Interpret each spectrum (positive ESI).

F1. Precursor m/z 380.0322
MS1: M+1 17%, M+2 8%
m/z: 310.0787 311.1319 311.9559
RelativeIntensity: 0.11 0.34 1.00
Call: Likely inorganic or metal-containing ion. A better scan would help confirm this. tR 18.0 min. CE 35.

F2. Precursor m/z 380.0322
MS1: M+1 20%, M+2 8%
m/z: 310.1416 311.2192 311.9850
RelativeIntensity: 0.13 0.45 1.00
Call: Likely inorganic or metal-containing ion. A better scan would help confirm this. tR 18.1 min. CE 35.

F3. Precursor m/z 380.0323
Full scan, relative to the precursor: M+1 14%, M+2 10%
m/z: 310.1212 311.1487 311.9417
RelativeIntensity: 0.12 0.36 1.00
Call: Likely inorganic or metal-containing ion. A better scan would help confirm this. tR 18.1 min. CE 35.

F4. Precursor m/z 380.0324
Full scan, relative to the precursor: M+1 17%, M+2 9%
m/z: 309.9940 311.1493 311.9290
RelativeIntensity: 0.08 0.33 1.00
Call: Likely inorganic or metal-containing ion. A better scan would help confirm this. tR 18.1 min. CE 35.

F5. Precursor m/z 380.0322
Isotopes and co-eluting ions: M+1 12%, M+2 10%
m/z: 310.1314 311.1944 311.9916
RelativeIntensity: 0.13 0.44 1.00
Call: Likely inorganic or metal-containing ion. A better scan would help confirm this. tR 18.2 min. CE 35.

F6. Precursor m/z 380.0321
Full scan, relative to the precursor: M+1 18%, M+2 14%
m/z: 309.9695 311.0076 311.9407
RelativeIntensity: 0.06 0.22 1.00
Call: Likely inorganic or metal-containing ion. A better scan would help confirm this. tR 18.2 min. CE 35.

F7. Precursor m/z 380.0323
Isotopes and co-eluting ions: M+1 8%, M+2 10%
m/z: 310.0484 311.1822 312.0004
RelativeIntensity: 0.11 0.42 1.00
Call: Likely inorganic or metal-containing ion. A better scan would help confirm this. tR 18.2 min. CE 35.

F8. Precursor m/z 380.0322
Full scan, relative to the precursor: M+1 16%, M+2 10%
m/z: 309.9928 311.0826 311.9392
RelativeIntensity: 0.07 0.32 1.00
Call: Likely inorganic or metal-containing ion. A better scan would help confirm this. tR 18.2 min. CE 35.

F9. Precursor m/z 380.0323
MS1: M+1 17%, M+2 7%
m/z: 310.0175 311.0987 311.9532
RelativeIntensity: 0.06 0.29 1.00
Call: Likely inorganic or metal-containing ion. A better scan would help confirm this. tR 18.3 min. CE 35.

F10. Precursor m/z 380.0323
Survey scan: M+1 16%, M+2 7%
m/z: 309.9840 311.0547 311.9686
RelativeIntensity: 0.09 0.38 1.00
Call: Likely inorganic or metal-containing ion. A better scan would help confirm this. tR 18.3 min. CE 35.

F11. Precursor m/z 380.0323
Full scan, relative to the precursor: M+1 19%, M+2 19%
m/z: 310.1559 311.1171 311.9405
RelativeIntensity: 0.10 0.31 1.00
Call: Likely inorganic or metal-containing ion. A better scan would help confirm this. tR 18.3 min. CE 35.

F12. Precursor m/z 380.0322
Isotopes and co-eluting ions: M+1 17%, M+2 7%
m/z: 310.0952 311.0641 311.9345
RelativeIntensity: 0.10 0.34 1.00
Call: Likely inorganic or metal-containing ion. A better scan would help confirm this. tR 18.4 min. CE 35.

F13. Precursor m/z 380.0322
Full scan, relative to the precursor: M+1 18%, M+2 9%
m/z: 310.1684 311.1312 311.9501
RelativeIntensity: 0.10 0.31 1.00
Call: Likely inorganic or metal-containing ion. A better scan would help confirm this. tR 18.4 min. CE 35.

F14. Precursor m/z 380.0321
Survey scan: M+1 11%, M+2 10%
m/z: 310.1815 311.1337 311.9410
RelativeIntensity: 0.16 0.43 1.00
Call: Likely inorganic or metal-containing ion. A better scan would help confirm this. tR 18.5 min. CE 35.

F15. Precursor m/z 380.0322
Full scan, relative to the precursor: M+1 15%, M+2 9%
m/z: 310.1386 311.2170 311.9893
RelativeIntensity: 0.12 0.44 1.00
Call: Likely inorganic or metal-containing ion. A better scan would help confirm this. tR 18.5 min. CE 35.

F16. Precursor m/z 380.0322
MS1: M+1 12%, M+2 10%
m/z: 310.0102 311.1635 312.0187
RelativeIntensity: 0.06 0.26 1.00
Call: Likely inorganic or metal-containing ion. A better scan would help confirm this. tR 18.5 min. CE 35.

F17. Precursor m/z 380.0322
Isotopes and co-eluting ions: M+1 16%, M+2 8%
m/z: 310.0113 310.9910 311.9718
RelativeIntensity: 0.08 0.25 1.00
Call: Likely inorganic or metal-containing ion. A better scan would help confirm this. tR 18.6 min. CE 35.

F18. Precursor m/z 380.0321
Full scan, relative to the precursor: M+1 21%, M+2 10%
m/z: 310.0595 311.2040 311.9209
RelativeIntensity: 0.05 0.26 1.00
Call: Likely inorganic or metal-containing ion. A better scan would help confirm this. tR 19.4 min. CE 35.

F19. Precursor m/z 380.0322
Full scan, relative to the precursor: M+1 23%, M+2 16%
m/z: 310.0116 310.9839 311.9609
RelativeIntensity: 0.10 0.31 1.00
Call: Likely inorganic or metal-containing ion. A better scan would help confirm this. tR 19.5 min. CE 35.

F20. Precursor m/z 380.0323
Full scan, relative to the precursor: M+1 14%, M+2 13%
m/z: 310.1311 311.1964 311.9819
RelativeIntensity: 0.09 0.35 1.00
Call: Likely inorganic or metal-containing ion. A better scan would help confirm this. tR 19.5 min. CE 35.

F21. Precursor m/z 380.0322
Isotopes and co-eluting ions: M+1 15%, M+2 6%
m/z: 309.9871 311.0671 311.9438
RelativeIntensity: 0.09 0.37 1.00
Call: Likely inorganic or metal-containing ion. A better scan would help confirm this. tR 19.5 min. CE 35.

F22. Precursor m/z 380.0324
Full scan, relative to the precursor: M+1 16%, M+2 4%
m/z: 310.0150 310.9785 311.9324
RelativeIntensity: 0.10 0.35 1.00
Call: Likely inorganic or metal-containing ion. A better scan would help confirm this. tR 19.6 min. CE 35.

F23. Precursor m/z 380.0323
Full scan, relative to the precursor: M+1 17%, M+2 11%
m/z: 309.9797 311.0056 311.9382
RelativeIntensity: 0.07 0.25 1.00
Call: Likely inorganic or metal-containing ion. A better scan would help confirm this. tR 19.6 min. CE 35.

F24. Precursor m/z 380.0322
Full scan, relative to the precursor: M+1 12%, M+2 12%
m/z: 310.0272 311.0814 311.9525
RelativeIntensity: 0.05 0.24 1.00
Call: Likely inorganic or metal-containing ion. tR 19.6 min. CE 35.

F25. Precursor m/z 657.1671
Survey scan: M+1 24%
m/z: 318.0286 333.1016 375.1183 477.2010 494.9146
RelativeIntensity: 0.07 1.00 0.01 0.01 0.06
label: - [C10H21O12+] - - -
Call: Tentatively Patuletin 3-gentiobioside, COc1c(O)cc2oc(-c3ccc(O)c(O)c3)c(OC3OC(COC4OC(CO)C(O)C(O)C4O)C(O)C(O)C3O)c(=O)c2c1O or a related isomer (C28H32O18, [M+H]+). A better scan would help confirm this. tR 20.8 min. CE 35.
Structure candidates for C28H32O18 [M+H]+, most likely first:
Patuletin 3-gentiobioside, COc1c(O)cc2oc(-c3ccc(O)c(O)c3)c(OC3OC(COC4OC(CO)C(O)C(O)C4O)C(O)C(O)C3O)c(=O)c2c1O (0.24)
other (0.76)

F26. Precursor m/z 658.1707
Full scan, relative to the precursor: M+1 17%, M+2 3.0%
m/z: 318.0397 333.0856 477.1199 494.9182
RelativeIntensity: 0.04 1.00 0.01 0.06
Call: Tentative composition C28H33O18+. What was isolated is the M+1 isotope of that ion. tR 20.8 min. CE 35.

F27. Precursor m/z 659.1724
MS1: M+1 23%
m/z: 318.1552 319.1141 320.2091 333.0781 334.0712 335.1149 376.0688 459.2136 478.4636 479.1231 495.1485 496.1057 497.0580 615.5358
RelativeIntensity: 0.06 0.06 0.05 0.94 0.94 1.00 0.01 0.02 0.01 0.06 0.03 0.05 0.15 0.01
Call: Tentatively Patuletin 3-gentiobioside, COc1c(O)cc2oc(-c3ccc(O)c(O)c3)c(OC3OC(COC4OC(CO)C(O)C(O)C4O)C(O)C(O)C3O)c(=O)c2c1O or a related isomer (C28H32O18, [M+H]+). What was isolated is the M+2 isotope of that ion. tR 20.8 min. CE 35.

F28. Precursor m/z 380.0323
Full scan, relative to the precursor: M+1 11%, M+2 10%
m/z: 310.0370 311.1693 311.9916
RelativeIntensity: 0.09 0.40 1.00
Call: Likely inorganic or metal-containing ion. A better scan would help confirm this. tR 21.2 min. CE 35.

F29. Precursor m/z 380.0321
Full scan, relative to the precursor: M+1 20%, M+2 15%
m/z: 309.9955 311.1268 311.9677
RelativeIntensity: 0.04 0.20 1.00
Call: Likely inorganic or metal-containing ion. A better scan would help confirm this. tR 21.2 min. CE 35.

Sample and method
Study organism: Spinacia oleracea
Mass spectrometer: LTQ-FT (Thermo Fisher Scientific)
Sample metadata: cultivar: Nihon; organism: Spinacia oleracea; treatment: no film; tissue: leaf
Accession: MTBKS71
